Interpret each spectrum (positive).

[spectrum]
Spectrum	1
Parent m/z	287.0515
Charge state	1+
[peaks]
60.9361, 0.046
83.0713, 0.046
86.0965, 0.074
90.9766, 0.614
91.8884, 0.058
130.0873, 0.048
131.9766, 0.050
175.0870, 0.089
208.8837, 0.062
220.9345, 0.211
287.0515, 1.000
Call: Likely inorganic or metal-containing ion. tR 3.0 min.

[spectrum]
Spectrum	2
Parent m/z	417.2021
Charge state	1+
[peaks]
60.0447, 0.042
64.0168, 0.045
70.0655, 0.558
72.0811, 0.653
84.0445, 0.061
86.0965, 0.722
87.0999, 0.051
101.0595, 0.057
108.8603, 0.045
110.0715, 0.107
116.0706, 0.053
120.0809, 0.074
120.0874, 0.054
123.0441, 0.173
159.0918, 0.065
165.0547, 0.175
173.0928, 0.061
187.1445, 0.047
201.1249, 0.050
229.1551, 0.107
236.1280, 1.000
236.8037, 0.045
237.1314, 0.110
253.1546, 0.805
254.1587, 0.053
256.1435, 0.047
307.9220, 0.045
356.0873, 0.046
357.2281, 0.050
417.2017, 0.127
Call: Ion C22H29N2O6+, likely [M+H]+ of C22H28N2O6; structure open. tR 2.7 min.
Peak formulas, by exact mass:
  417.2017 C22H29N2O6+ (precursor)
  253.1546 C13H21N2O3+ (loss of C9H8O3)
  236.1280 C13H18NO3+ (loss of C9H11NO3)
  229.1551 C11H21N2O3+ (loss of C11H8O3)
  187.1445 C9H19N2O2+
  173.0928 C7H13N2O3+
  165.0547 C9H9O3+
  159.0918 C10H11N2+
  123.0441 C7H7O2+
  120.0809 C8H10N+
  116.0706 C5H10NO2+
  101.0595 C5H9O2+
  86.0965 C5H12N+
  84.0445 C4H6NO+
  72.0811 C4H10N+
  70.0655 C4H8N+
  60.0447 C2H6NO+
Candidates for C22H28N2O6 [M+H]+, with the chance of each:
  O=C(CCc1ccc(O)c(O)c1)NCCCCNC(=O)CCc1ccc(O)c(O)c1 (in silico): 0.15
  O=C(CCc1ccc(O)cc1O)NCCCCNC(=O)CCc1ccc(O)cc1O: 0.05
  other: 0.80

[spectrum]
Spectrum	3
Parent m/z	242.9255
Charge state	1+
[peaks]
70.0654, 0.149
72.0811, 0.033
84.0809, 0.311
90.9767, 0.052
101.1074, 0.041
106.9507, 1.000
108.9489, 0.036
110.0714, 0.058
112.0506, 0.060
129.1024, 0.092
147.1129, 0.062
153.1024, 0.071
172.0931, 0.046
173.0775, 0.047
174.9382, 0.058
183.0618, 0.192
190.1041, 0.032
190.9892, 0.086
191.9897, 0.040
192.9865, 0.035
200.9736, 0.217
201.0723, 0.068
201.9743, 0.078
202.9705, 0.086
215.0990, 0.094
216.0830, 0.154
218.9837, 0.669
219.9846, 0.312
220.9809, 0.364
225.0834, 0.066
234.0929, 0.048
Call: Likely inorganic or metal-containing ion. tR 0.2 min.

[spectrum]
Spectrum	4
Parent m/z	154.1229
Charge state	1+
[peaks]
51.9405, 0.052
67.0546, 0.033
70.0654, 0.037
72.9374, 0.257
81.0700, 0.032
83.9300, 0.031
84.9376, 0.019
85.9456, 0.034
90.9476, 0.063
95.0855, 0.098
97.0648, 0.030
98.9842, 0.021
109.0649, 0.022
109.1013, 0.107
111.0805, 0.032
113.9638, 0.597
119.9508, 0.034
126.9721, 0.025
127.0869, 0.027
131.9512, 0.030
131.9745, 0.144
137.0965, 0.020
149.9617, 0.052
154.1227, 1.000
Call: Best ion formula, uncertain: C9H16NO+. tR 3.1 min.

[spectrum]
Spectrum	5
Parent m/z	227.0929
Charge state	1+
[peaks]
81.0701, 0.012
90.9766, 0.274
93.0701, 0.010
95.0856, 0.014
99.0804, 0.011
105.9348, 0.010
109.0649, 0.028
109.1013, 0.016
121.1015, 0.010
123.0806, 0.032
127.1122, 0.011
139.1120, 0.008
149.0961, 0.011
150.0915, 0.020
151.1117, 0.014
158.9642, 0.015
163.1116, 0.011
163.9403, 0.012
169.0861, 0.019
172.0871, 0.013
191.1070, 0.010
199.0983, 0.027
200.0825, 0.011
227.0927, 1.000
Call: Best ion formula, uncertain: C12H11N4O+. This spectrum alone may not be enough to confirm it. tR 2.8 min.

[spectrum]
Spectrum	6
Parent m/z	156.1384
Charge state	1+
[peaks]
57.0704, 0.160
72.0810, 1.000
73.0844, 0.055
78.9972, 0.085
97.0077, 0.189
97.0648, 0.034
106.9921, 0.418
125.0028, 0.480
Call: Ion C9H18NO+, likely [M+H]+ of C9H17NO; structure open. tR 3.2 min.
Peak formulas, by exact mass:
  72.0810 C4H10N+ (loss of C5H8O)
  57.0704 C4H9+ (loss of C5H9NO)

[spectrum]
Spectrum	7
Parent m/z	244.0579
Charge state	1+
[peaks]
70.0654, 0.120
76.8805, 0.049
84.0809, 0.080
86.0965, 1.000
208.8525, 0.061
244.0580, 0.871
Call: Best ion formula, uncertain: C11H11NNaO4+. Another ion of the same compound would help confirm this. tR 1.8 min.

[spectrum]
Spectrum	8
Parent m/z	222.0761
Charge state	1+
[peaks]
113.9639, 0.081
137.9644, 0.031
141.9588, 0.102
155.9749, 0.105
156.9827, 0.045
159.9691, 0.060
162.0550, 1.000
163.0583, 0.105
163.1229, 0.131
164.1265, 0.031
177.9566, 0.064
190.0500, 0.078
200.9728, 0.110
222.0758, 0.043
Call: Ion C11H12NO4+, likely [M+H]+ of C11H11NO4; structure open. tR 1.9 min.
Peak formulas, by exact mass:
  222.0758 C11H12NO4+ (precursor)
  190.0500 C10H8NO3+ (loss of CH4O)
  162.0550 C9H8NO2+ (loss of C2H4O2)

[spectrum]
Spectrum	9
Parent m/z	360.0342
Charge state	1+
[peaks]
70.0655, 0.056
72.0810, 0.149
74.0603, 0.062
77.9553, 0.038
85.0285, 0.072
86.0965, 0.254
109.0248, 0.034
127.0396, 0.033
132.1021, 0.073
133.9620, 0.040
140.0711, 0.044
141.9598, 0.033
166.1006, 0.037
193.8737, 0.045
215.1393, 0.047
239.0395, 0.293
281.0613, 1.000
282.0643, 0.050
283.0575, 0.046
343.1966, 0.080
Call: Likely famotidine, NC(N)=Nc1nc(CSCCC(N)=NS(N)(=O)=O)cs1 (C8H15N7O2S3, [M+Na]+). Class: Azoles. tR 0.8 min.
Peak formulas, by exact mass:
  281.0613 C8H14N6NaS2+ (loss of HNO2S)
  239.0395 C7H12N4NaS2+ (loss of CH3N3O2S)
  74.0603 C3H8NO+
  72.0810 C4H10N+
  70.0655 C4H8N+
Candidates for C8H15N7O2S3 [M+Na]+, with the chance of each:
  famotidine, NC(N)=Nc1nc(CSCCC(N)=NS(N)(=O)=O)cs1: 0.76
  other: 0.24

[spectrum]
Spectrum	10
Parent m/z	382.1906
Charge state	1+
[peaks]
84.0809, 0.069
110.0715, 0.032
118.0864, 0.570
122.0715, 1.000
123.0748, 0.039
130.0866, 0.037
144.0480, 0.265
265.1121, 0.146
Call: Ranked ion formulas (unconfirmed): C17H28N5O3S+ (92% of fragment height). By mass alone: 122.0715 C6H8N3+, 118.0864 C5H12NO2+, 84.0809 C5H10N+. tR 0.3 min.

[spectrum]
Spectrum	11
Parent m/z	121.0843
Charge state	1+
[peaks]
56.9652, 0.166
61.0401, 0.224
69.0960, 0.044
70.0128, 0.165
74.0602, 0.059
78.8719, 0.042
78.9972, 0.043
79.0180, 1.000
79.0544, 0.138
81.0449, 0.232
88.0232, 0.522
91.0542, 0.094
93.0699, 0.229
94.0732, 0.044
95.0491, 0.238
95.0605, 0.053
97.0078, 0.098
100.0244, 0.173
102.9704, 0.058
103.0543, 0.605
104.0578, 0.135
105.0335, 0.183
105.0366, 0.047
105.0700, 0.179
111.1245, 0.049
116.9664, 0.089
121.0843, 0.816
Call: By mass alone: 74.0602 C3H8NO+. tR 0.6 min.

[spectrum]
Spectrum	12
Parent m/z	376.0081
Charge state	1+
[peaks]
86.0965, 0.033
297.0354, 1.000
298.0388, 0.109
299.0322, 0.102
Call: Likely famotidine, NC(N)=Nc1nc(CSCCC(N)=NS(N)(=O)=O)cs1 (C8H15N7O2S3, [M+K]+). Class: Azoles. Another ion of the same compound would help confirm this. tR 0.6 min.
Peak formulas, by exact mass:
  297.0354 C8H14KN6S2+ (loss of HNO2S)

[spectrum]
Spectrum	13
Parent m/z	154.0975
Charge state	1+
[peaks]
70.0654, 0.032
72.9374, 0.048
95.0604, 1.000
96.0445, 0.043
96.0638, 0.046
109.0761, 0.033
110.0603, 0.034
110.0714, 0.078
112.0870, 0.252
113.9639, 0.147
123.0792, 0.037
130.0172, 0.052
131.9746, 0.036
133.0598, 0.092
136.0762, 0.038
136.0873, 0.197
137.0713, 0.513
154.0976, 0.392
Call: Likely N-Acetylhistamine, CC(=O)NCCc1c[nH]cn1 (C7H11N3O, [M+H]+). tR 0.3 min.
Peak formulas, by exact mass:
  154.0976 C7H12N3O+ (precursor)
  137.0713 C7H9N2O+ (loss of NH3)
  136.0873 C7H10N3+ (loss of H2O)
  112.0870 C5H10N3+ (loss of C2H2O)
  110.0714 C5H8N3+ (loss of C2H4O)
  96.0445 C5H6NO+ (loss of C2H6N2)
  95.0604 C5H7N2+ (loss of C2H5NO)
Candidates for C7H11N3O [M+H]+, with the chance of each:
  N-Acetylhistamine, CC(=O)NCCc1c[nH]cn1: 0.89
  other: 0.11

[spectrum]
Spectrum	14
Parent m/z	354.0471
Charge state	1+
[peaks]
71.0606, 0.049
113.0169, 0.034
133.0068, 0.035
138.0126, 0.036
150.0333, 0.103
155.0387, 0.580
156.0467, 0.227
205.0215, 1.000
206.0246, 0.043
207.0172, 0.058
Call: Likely Famotidine sulfoxide, NC(N)=Nc1nc(CS(=O)CCC(N)=NS(N)(=O)=O)cs1 (C8H15N7O3S3, [M+H]+). Class: Azoles. tR 0.3 min.
Peak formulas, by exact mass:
  205.0215 C5H9N4OS2+ (loss of C3H7N3O2S)
  156.0467 C5H8N4S+•
  155.0387 C5H7N4S+ (loss of C3H9N3O3S2)
  150.0333 C3H8N3O2S+
  71.0606 C3H7N2+
Candidates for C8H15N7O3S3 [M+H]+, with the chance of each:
  Famotidine sulfoxide, NC(N)=Nc1nc(CS(=O)CCC(N)=NS(N)(=O)=O)cs1: 0.71
  other: 0.29

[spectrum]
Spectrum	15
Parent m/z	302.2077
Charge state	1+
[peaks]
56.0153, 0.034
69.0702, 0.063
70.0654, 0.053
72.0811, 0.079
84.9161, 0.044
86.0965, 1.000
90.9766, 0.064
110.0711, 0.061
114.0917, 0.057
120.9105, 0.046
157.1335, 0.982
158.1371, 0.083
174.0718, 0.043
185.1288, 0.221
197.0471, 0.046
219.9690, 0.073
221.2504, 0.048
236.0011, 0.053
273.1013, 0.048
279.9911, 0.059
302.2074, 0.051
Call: [M+H]+ of C14H27N3O4; a weak lead is Ala-Ile-Val, CCC(C)C(NC(=O)C(C)N)C(=O)NC(C(=O)O)C(C)C or something close to it. tR 2.0 min.
Peak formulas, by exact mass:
  302.2074 C14H28N3O4+ (precursor)
  185.1288 C9H17N2O2+ (loss of C5H11NO2)
  157.1335 C8H17N2O+ (loss of C6H11NO3)
  114.0917 C6H12NO+ (loss of C8H16N2O3)
  110.0711 C5H8N3+ (loss of C9H20O4)
  86.0965 C5H12N+
  72.0811 C4H10N+
  70.0654 C4H8N+
  69.0702 C5H9+
Candidates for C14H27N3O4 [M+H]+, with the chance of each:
  Ala-Ile-Val, CCC(C)C(NC(=O)C(C)N)C(=O)NC(C(=O)O)C(C)C: 0.56
  Ala-Leu-Val, CC(C)CC(NC(=O)C(C)N)C(=O)NC(C(=O)O)C(C)C: 0.06
  other: 0.38

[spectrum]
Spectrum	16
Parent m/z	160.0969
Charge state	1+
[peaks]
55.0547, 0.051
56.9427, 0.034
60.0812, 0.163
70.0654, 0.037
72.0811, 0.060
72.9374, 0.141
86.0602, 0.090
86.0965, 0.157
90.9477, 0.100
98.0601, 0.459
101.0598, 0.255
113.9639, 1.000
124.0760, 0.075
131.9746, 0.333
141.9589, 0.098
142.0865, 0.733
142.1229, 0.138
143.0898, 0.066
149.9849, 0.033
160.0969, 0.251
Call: Ion C7H14NO3+, likely [M+H]+ of C7H13NO3; structure open. Class: Pyrrolidines. tR 0.4 min.
Peak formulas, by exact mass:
  160.0969 C7H14NO3+ (precursor)
  142.0865 C7H12NO2+ (loss of H2O)
  124.0760 C7H10NO+ (loss of 2 H2O)
  101.0598 C5H9O2+ (loss of C2H5NO)
  98.0601 C5H8NO+ (loss of C2H6O2)
  86.0965 C5H12N+ (loss of C2H2O3)
  86.0602 C4H8NO+ (loss of C3H6O2)
  72.0811 C4H10N+ (loss of C3H4O3)
  60.0812 C3H10N+ (loss of C4H4O3)
  55.0547 C4H7+ (loss of C3H7NO3)
Candidates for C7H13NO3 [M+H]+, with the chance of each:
  1-(2,3-dihydroxypropyl)pyrrolidin-2-one, O=C1CCCN1CC(O)CO (in silico): 0.17
  other: 0.83
